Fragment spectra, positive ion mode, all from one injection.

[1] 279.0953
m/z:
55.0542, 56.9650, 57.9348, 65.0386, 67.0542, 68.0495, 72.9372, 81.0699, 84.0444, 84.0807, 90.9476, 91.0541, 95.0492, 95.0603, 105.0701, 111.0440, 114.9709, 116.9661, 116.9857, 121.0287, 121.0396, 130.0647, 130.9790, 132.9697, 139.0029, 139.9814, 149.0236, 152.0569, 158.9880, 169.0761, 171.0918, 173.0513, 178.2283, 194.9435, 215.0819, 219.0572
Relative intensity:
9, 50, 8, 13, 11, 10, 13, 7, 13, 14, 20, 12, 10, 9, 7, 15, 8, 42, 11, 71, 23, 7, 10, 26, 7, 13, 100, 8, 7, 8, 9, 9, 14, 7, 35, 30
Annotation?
Likely formula C11H16N2O5 ([M+Na]+, ion C11H16N2NaO5+). A better scan would help confirm this. Estimated probability 0.90. Energy setting: 60.
Possible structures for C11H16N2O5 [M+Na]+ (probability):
  1-(beta-Ribofuranosyl)-1,4-dihydronicotinamide, NC(=O)C1=CN(C2OC(CO)C(O)C2O)C=CC1 28%
  O=C(NC1OC(CO)C(O)C1O)C1C=CC=NC1 7%
  C=C1NC(=O)C(C)=CN1C1OC(CO)C(O)C1O 5%
  none of these 60%
Peak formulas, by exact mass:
  55.0542 = C4H7+
  65.0386 = C5H5+
  67.0542 = C5H7+
  68.0495 = C4H6N+
  81.0699 = C6H9+
  84.0444 = C4H6NO+
  84.0807 = C5H10N+
  91.0541 = C7H7+
  95.0492 = C6H7O+
  95.0603 = C5H7N2+
  105.0701 = C8H9+
  111.0440 = C6H7O2+
  121.0287 = C7H5O2+
  121.0396 = C6H5N2O+
  130.0647 = C9H8N+
  149.0236 = C8H5O3+

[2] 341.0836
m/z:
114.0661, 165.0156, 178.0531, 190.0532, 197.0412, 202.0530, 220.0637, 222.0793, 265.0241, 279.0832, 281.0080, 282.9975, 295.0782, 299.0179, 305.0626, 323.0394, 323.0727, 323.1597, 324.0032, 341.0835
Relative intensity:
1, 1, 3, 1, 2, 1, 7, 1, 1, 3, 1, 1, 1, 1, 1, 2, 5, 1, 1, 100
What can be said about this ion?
Likely formula C11H20N2O6S2 ([M+H]+, ion C11H21N2O6S2+). Class: Carboxylic acids and derivatives. A better scan would help confirm this. Estimated probability 0.92. Energy setting: 10.
Peak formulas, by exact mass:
  165.0156 = C4H9N2OS2+
  178.0531 = C6H12NO3S+
  190.0532 = C7H12NO3S+
  197.0412 = C5H13N2O2S2+
  202.0530 = C8H12NO3S+
  220.0637 = C8H14NO4S+
  222.0793 = C8H16NO4S+
  279.0832 = C10H19N2O3S2+ (CH2O3 lost)
  295.0782 = C10H19N2O4S2+ (CH2O2 lost)
  305.0626 = C11H17N2O4S2+ (2 H2O lost)
  323.0727 = C11H19N2O5S2+ (H2O lost)
  341.0835 = C11H21N2O6S2+ (precursor)

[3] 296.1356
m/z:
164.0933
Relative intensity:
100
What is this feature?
Likely formula C12H17N5O4 ([M+H]+, ion C12H18N5O4+). Class: Purine nucleosides. Estimated probability 0.95. Energy setting: 40.
Possible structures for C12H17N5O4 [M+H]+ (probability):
  N6,N6-Dimethyladenosine, CN(C)c1ncnc2c1ncn2C1OC(CO)C(O)C1O 28%
  CNc1nc(C)nc2c1ncn2C1OC(CO)C(O)C1O 3%
  none of these 69%
Peak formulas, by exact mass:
  164.0933 = C7H10N5+

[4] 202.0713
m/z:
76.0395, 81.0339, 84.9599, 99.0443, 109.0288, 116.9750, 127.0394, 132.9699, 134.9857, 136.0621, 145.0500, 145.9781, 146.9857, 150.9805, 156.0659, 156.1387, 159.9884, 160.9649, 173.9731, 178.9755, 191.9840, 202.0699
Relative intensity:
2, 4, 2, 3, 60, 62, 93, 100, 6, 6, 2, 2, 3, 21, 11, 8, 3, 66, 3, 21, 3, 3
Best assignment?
Tentative composition C8H12NO5+. Much of the strong signal is not assigned to this ion. Energy setting: 20.

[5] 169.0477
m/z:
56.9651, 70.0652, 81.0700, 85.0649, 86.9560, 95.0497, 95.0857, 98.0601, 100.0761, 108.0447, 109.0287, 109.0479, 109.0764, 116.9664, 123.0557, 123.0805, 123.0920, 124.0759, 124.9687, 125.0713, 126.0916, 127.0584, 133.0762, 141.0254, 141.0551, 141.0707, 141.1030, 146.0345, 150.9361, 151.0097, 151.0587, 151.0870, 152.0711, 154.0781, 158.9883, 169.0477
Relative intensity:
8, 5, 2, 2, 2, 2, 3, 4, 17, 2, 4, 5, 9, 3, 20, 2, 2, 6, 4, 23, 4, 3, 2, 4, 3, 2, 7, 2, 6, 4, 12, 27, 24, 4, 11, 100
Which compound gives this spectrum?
Fragments with one fitting formula: 123.0557 C6H7N2O+, 85.0649 C5H9O+, 81.0700 C6H9+. Formula: undetermined. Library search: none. Energy setting: 20.

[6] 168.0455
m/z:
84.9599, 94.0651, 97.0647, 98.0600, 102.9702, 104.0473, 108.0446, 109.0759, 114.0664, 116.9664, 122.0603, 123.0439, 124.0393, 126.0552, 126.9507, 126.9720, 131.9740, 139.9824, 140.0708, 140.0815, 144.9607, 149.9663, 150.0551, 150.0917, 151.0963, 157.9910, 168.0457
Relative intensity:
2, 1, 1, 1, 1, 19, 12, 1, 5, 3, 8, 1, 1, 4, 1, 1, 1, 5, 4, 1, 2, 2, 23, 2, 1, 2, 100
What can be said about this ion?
Tentative composition C6H11NNaOS+. This spectrum alone may not be enough to confirm it. Energy setting: 15.

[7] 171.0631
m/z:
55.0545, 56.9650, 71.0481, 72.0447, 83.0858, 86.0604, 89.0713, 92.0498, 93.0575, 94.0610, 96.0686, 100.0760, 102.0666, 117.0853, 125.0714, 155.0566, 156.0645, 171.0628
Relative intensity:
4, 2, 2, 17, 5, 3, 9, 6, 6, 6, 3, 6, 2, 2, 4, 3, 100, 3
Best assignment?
Tentative composition C6H12NaO4+. This spectrum alone may not be enough to confirm it. Much of the strong signal is not assigned to this ion. Energy setting: 30.

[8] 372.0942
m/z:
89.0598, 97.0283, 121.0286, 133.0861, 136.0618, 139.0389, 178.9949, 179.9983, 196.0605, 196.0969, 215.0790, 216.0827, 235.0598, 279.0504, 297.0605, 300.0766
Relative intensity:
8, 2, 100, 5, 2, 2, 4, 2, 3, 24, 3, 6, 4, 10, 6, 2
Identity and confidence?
Fragments with one fitting formula: 89.0598 C4H9O2+. Tentative formulas, best first: C16H22NO5S2+ 0.11. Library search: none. Energy setting: 20.

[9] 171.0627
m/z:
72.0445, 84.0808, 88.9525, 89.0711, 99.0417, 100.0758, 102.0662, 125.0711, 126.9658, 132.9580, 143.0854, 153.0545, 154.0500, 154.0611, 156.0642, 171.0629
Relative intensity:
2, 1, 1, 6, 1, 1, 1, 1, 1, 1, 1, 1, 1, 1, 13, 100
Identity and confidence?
Tentative composition C6H12NaO4+. This spectrum alone may not be enough to confirm it. Energy setting: 15.

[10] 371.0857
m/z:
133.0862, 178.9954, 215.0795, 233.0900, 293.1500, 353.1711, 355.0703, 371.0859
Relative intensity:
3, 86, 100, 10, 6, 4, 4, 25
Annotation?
Tentative formulas, best first: C16H16N2NaO7+ 0.44; C16H14F3N2O5+ 0.17. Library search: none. Energy setting: 10.

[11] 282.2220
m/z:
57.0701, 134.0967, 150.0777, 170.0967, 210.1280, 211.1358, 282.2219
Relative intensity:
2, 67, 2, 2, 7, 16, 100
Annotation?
Tentatively N-phenyl-4-(2,4,4-trimethylpentan-2-yl)aniline, CC(C)(C)CC(C)(C)c1ccc(Nc2ccccc2)cc1 (C20H27N, [M+H]+). Class: Benzene and substituted derivatives. Estimated probability 0.57. Energy setting: 40.
Possible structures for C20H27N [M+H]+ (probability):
  N-phenyl-4-(2,4,4-trimethylpentan-2-yl)aniline, CC(C)(C)CC(C)(C)c1ccc(Nc2ccccc2)cc1 57%
  DBDPA, CC(C)(C)c1ccc(Nc2ccc(C(C)(C)C)cc2)cc1 10%
  4-(2-methylheptan-2-yl)-N-phenylaniline, CCCCCC(C)(C)c1ccc(Nc2ccccc2)cc1 6%
  none of these 27%
Peak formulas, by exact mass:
  134.0967 = C9H12N+
  210.1280 = C15H16N+ (C5H12 lost)
  211.1358 = C15H17N+•
  282.2219 = C20H28N+ (precursor)

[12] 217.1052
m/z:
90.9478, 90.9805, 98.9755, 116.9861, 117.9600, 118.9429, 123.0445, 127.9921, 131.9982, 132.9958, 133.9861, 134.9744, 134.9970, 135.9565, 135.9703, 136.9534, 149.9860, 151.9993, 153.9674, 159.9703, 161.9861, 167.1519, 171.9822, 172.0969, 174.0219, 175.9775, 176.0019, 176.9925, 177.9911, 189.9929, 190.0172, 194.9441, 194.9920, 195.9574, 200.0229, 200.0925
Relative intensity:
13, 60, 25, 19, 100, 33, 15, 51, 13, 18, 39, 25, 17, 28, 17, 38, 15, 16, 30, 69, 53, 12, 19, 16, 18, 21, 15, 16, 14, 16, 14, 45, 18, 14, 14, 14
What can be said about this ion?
Fragments with one fitting formula: 172.0969 C8H14NO3+. Formula: undetermined. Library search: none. Energy setting: 20.

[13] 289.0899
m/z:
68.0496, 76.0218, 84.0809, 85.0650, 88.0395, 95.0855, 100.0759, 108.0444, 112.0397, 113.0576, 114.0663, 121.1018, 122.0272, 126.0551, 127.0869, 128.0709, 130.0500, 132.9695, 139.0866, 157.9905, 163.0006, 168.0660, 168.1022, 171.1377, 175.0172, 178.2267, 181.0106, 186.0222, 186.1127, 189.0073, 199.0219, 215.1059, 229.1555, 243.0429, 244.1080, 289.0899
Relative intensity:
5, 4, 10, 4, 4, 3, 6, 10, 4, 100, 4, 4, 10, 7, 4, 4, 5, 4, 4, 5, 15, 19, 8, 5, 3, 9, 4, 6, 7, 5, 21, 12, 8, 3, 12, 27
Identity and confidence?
Neutral losses: C6H8O6 to 113.0576. Fragments with one fitting formula: 168.1022 C9H14NO2+, 168.0660 C8H10NO3+, 130.0500 C5H8NO3+, 126.0551 C6H8NO2+, 108.0444 C6H6NO+, 100.0759 C5H10NO+, 84.0809 C5H10N+. Formula: undetermined. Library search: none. Energy setting: 30.

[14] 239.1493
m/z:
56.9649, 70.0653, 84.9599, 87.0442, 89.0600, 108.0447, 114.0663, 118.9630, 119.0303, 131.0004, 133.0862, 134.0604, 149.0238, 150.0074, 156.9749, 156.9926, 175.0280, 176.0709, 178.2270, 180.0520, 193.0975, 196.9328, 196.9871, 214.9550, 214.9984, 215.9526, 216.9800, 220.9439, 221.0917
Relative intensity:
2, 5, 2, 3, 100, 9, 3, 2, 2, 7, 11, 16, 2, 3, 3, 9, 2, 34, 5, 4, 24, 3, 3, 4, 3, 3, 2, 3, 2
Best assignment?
Likely formula C10H22O6 ([M+H]+, ion C10H23O6+). Estimated probability 0.89. Energy setting: 30.
Possible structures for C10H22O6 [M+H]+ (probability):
  pentaethylene glycol, OCCOCCOCCOCCOCCO 43%
  none of these 57%
Peak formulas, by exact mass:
  89.0600 = C4H9O2+
  133.0862 = C6H13O3+

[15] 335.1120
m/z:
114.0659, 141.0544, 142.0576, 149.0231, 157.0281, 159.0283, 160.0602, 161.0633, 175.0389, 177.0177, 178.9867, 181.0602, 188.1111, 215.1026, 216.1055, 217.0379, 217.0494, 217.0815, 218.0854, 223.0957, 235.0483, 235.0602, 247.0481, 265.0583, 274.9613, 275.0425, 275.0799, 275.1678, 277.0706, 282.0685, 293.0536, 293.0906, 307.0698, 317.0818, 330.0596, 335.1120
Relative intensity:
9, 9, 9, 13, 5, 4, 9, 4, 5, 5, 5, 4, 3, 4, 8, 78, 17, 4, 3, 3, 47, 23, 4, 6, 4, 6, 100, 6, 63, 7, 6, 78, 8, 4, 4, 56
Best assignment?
Fragments with one fitting formula: 149.0231 C8H5O3+, 141.0544 C7H9O3+, 114.0659 C4H8N3O+. Tentative formulas, best first: C11H20N4O6P+ 0.09. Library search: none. Energy setting: 10.

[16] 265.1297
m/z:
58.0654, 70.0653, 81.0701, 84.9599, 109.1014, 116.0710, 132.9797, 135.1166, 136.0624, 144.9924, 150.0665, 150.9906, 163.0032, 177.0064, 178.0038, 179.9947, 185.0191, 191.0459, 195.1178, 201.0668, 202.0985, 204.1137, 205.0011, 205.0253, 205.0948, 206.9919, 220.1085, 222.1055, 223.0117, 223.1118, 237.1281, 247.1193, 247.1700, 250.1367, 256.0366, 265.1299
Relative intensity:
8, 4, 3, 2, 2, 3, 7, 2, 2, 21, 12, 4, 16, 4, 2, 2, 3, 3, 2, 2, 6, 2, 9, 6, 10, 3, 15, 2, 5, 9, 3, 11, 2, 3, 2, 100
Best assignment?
Neutral losses: H2O to 247.1193, CH3NO to 220.1085. Fragments with one fitting formula: 135.1166 C10H15+, 116.0710 C5H10NO2+, 109.1014 C8H13+, 81.0701 C6H9+, 70.0653 C4H8N+, 58.0654 C3H8N+. Possible markers: 70.0653 (proline immonium). Formula: undetermined. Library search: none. Energy setting: 20.

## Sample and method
Organism listed for the study: Homo sapiens
Data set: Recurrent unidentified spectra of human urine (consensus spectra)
